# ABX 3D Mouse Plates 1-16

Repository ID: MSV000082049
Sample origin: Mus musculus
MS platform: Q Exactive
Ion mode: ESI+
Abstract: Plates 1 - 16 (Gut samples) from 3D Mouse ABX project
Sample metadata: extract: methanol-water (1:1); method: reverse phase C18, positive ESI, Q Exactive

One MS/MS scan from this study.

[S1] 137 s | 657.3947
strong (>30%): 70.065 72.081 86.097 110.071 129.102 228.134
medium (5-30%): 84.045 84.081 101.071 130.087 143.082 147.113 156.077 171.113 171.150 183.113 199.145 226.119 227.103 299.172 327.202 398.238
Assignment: Tentative composition C29H53N8O9+. This ion alone may not settle the call.
Peaks: 70.065 C4H8N+; 72.081 C4H10N+; 84.045 C4H6NO+; 84.081 C5H10N+; 86.097 C5H12N+; 101.071 C4H9N2O+; 110.071 C5H8N3+; 130.087 C6H12NO2+; 143.082 C6H11N2O2+; 147.113 C6H15N2O2+; 156.077 C6H10N3O2+; 171.113 C8H15N2O2+; 171.150 C9H19N2O+; 183.113 C9H15N2O2+; 199.145 C10H19N2O2+; 226.119 C10H16N3O3+; 227.103 C10H15N2O4+; 228.134 C10H18N3O3+; 398.238 C17H36NO9+
